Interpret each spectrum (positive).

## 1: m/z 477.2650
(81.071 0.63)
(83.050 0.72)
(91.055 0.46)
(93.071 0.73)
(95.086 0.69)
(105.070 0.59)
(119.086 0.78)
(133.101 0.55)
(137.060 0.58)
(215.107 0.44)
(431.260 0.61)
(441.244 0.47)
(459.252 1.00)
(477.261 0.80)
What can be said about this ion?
Precursor loses 2 H2O to 441.244, CH2O2 to 431.260. Small ions: 133.101 C10H13+, 119.086 C9H11+, 105.070 C8H9+, 95.086 C7H11+, 93.071 C7H9+, 91.055 C7H7+, 83.050 C5H7O+. Often a marker: 91.055 (benzyl or tropylium); isomers are possible. No confident formula. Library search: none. CE 27.5.

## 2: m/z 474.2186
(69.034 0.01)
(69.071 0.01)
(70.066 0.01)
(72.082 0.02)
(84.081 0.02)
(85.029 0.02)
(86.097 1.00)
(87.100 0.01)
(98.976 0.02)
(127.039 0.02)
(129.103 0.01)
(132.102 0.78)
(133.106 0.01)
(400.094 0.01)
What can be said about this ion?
Small ions: 132.102 C6H14NO2+, 86.097 C5H12N+. Often a marker: 86.097 (leucine or isoleucine immonium); isomers are possible. Formula candidates: C18H36NO13+ (score 0.69, explains 60%). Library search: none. CE 27.5.

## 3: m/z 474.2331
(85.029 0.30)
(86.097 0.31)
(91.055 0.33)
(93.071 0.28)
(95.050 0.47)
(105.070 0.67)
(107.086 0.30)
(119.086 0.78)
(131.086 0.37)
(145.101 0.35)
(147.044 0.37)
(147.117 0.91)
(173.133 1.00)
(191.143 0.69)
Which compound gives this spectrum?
Small ions: 173.133 C13H17+, 147.117 C11H15+, 145.101 C11H13+, 131.086 C10H11+, 119.086 C9H11+, 105.070 C8H9+, 95.050 C6H7O+, 91.055 C7H7+. Often a marker: 91.055 (benzyl or tropylium); isomers are possible. Formula candidates: C22H36NO10+ (score 0.75, explains 96%). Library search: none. CE 27.5.

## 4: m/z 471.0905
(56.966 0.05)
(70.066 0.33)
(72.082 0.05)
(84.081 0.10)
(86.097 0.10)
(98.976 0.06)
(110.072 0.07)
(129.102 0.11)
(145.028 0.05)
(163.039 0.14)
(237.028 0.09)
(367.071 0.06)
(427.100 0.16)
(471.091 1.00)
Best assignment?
Small ions: 129.102 C6H13N2O+, 110.072 C5H8N3+, 86.097 C5H12N+, 84.081 C5H10N+. Often a marker: 110.072 (histidine immonium), 86.097 (leucine or isoleucine immonium), 84.081 (lysine or pipecolate immonium); isomers are possible. No confident formula. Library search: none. CE 27.5.

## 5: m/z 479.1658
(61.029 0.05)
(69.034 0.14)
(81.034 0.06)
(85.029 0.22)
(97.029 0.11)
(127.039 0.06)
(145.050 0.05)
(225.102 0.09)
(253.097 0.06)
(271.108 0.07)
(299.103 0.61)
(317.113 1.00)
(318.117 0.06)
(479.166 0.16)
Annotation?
Precursor loses C6H10O5 to 317.113, C6H12O6 to 299.103. Ion C22H27N2O10+, likely [M+H]+ of C22H26N2O10; structure open. CE 27.5.

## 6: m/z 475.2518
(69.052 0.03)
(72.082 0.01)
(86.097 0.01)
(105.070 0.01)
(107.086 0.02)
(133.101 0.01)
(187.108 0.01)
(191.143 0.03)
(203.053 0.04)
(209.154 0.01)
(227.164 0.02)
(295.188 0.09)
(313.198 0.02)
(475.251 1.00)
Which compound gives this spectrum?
Precursor loses C6H10O5 to 313.198, C6H12O6 to 295.188. Small ions: 133.101 C10H13+, 107.086 C8H11+, 105.070 C8H9+, 86.097 C5H12N+. No confident formula. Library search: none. CE 27.5.

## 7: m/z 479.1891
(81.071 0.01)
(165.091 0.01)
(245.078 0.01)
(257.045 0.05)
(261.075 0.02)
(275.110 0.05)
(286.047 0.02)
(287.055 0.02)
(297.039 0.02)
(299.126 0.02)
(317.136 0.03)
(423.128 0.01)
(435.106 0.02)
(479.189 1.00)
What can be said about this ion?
Precursor loses C4H8 to 423.128, C6H10O5 to 317.136, C6H12O6 to 299.126. Tentative composition C22H32NaO10+. CE 27.5.

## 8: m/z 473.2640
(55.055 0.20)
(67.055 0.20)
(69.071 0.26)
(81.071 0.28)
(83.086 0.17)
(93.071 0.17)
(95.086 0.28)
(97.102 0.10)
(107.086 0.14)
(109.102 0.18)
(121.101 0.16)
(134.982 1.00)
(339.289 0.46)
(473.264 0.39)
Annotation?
Tentatively CCCCCCCCC=CCCCCCCCC(=O)OCC(O)COP(=O)(O)OC or a related isomer (C22H43O7P, [M+Na]+). Likely class: Glycerophospholipids. CE 27.5.
Chance of each structure for C22H43O7P [M+Na]+: 0.36 CCCCCCCCC=CCCCCCCCC(=O)OCC(O)COP(=O)(O)OC; 0.16 CCCCCCCCC=CCCCCCCCC(=O)OC(CO)COP(=O)(O)OC; 0.48 something else

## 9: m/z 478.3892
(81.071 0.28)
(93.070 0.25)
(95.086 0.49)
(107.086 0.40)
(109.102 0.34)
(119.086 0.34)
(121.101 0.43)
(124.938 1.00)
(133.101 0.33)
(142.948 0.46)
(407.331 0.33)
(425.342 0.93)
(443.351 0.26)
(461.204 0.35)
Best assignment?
Ion C29H52NO4+, likely [M+NH4]+ of C29H48O4; structure open. CE 27.5.

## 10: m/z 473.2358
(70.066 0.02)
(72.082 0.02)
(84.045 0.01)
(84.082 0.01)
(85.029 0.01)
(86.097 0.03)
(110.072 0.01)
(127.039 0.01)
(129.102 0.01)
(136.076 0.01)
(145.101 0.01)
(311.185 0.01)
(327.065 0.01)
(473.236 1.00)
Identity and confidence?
Precursor loses C6H10O5 to 311.185. Tentative composition C19H33N6O8+. This spectrum alone may not be enough to confirm it. CE 27.5.

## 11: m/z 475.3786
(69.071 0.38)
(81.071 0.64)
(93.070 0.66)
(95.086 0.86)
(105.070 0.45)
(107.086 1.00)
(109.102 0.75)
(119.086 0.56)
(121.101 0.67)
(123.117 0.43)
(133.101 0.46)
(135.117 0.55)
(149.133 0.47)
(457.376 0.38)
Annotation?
Ion C30H51O4+, likely [M+H]+ of C30H50O4; structure open. Likely class: Prenol lipids. CE 27.5.

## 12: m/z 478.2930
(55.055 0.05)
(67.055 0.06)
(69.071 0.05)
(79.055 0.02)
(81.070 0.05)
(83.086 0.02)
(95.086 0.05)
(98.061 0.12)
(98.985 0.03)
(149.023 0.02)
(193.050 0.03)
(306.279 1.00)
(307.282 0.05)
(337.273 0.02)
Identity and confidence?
[M+H]+ of C23H44NO7P; probably GP-NAE 18:2, CCCCCC=CCC=CCCCCCCCC(=O)NCCOP(=O)(O)OCC(O)CO or a near isomer. CE 27.5.
Chance of each structure for C23H44NO7P [M+H]+: 0.73 GP-NAE 18:2, CCCCCC=CCC=CCCCCCCCC(=O)NCCOP(=O)(O)OCC(O)CO; 0.27 something else

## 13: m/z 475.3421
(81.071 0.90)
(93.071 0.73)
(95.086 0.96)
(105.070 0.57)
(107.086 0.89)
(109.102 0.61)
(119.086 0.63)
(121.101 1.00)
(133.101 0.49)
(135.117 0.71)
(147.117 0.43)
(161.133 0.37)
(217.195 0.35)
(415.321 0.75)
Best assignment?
Precursor loses C2H4O2 to 415.321. Tentative composition C29H47O5+. CE 27.5.

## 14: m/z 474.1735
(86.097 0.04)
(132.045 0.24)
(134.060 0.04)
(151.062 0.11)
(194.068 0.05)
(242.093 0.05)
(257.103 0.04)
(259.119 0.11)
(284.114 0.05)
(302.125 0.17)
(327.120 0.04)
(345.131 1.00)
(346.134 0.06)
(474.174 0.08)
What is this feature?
Precursor loses C5H7NO3 to 345.131. Likely Folinic acid, Nc1nc(=O)c2c([nH]1)NCC(CNc1ccc(C(=O)NC(CCC(=O)O)C(=O)O)cc1)N2C=O (C20H23N7O7, [M+H]+). CE 27.5.
Chance of each structure for C20H23N7O7 [M+H]+: 0.71 Folinic acid, Nc1nc(=O)c2c([nH]1)NCC(CNc1ccc(C(=O)NC(CCC(=O)O)C(=O)O)cc1)N2C=O; 0.29 something else

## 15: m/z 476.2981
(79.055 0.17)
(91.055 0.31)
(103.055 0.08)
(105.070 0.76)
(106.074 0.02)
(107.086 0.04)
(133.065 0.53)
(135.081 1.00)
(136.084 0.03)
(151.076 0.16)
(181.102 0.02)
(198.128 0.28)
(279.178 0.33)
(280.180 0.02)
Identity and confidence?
Small ions: 135.081 C9H11O+, 105.070 C8H9+, 103.055 C8H7+, 91.055 C7H7+. Often a marker: 91.055 (benzyl or tropylium); isomers are possible. No confident formula. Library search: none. CE 27.5.

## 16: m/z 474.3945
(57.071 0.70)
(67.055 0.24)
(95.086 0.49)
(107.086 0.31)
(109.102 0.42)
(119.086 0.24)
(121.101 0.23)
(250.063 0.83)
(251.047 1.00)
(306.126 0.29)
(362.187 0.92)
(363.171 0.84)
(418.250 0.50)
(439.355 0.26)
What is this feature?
Tentative composition C30H52NO3+. CE 27.5.

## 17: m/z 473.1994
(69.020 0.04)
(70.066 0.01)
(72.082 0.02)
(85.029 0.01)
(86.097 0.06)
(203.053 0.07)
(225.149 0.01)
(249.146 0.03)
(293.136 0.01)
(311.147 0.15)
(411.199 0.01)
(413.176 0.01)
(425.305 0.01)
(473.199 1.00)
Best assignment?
Precursor loses C6H10O5 to 311.147, C6H12O6 to 293.136. Small ions: 86.097 C5H12N+, 85.029 C4H5O2+. Often a marker: 86.097 (leucine or isoleucine immonium); isomers are possible. No confident formula. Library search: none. CE 27.5.

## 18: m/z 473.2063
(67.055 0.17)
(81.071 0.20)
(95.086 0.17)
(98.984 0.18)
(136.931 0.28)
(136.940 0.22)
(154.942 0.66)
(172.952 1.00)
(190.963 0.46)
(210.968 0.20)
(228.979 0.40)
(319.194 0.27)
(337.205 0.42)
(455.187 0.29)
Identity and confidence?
Small ions: 95.086 C7H11+, 81.071 C6H9+. No confident formula. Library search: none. CE 27.5.

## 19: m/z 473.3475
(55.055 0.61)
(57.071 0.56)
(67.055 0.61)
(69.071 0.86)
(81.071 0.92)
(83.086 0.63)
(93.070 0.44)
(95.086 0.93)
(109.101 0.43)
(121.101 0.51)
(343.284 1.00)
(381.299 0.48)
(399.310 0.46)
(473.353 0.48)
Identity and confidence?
Tentative composition C26H49O7+. CE 27.5.

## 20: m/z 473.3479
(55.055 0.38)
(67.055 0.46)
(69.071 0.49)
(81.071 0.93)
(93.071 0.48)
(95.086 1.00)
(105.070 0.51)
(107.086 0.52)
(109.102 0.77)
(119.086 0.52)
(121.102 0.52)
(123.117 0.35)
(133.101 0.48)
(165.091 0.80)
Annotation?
Small ions: 165.091 C10H13O2+, 121.102 C9H13+, 119.086 C9H11+, 109.102 C8H13+, 107.086 C8H11+, 105.070 C8H9+, 95.086 C7H11+, 81.071 C6H9+. Formula candidates: C26H49O7+ (score 0.70, explains 86%). If right, neutral C26H48O7, [M+H]+. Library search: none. CE 27.5.

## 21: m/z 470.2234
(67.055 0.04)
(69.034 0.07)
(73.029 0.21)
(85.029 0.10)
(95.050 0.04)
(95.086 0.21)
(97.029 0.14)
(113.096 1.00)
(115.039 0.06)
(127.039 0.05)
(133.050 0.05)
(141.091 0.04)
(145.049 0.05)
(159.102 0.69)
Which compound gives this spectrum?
Ion C19H36NO12+, likely [M+NH4]+ of C19H32O12; structure open. CE 27.5.
Chance of each structure for C19H32O12 [M+NH4]+: 0.43 CC(OC1OC(COC2OCC(O)(CO)C2O)C(O)C(O)C1O)C1CC(=O)OC1(C)C; 0.57 something else

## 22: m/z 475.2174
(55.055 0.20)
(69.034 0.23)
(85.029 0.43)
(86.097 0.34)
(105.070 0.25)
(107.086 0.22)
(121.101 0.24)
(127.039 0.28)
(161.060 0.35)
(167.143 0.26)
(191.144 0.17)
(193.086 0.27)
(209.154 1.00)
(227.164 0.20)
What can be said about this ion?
Small ions: 167.143 C11H19O+, 127.039 C6H7O3+, 121.101 C9H13+, 107.086 C8H11+, 105.070 C8H9+, 86.097 C5H12N+, 85.029 C4H5O2+. Often a marker: 86.097 (leucine or isoleucine immonium); isomers are possible. No confident formula. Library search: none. CE 27.5.

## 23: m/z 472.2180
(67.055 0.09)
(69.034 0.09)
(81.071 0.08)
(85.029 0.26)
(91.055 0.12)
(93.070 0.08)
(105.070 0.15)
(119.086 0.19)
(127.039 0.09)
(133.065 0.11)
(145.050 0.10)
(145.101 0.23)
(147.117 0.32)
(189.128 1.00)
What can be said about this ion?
Tentative composition C22H34NO10+. CE 27.5.

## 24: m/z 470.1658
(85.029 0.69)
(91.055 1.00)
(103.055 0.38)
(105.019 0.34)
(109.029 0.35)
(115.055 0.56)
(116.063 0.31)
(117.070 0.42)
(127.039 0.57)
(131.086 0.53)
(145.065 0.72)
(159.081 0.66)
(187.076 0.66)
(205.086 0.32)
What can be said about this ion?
Tentative composition C21H28NO11+. CE 27.5.

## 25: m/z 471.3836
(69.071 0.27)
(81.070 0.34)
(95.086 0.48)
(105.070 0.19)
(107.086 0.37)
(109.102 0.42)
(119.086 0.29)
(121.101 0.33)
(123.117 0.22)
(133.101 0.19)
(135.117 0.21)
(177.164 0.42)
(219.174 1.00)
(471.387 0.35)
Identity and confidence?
Ion C31H51O3+, likely [M+H]+ of C31H50O3; structure open. CE 27.5.

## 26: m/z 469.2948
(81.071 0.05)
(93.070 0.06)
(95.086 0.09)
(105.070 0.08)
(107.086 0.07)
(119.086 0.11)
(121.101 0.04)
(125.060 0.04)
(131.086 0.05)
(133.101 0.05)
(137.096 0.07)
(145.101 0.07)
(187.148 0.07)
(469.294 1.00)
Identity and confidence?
Tentative composition C29H41O5+. CE 27.5.

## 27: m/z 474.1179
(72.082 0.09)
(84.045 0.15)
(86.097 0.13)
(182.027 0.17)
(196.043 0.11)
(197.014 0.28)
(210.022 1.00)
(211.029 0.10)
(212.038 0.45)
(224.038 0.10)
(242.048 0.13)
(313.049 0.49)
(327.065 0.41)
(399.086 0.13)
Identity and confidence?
Precursor loses C2H5NO2 to 399.086. Ion C18H24N3O10S+, likely [M+H]+ of C18H23N3O10S; structure open. CE 27.5.

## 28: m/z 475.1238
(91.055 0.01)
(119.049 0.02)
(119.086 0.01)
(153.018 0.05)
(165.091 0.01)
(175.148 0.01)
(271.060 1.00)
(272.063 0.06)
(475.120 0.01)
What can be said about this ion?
[M+H]+ of C23H22O11; probably Apigenin 7-O-(6''-O-acetylglucoside), CC(=O)OCC1OC(Oc2cc(O)c3c(=O)cc(-c4ccc(O)cc4)oc3c2)C(O)C(O)C1O or a near isomer. CE 27.5.

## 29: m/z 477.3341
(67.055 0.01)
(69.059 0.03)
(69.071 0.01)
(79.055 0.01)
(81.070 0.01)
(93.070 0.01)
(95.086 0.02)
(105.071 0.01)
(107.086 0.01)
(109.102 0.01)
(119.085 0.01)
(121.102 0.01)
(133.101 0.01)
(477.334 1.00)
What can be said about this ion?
Small ions: 119.085 C9H11+, 109.102 C8H13+, 107.086 C8H11+, 105.071 C8H9+, 95.086 C7H11+, 81.070 C6H9+, 69.071 C5H9+, 67.055 C5H7+. No confident formula. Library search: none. CE 27.5.

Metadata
Species named by the depositors: Platycodon grandiflorus
Instrument: Q Exactive
Title: Reference metabolome of Platycodon grandiflorus, several tissues, redundant spectra removed
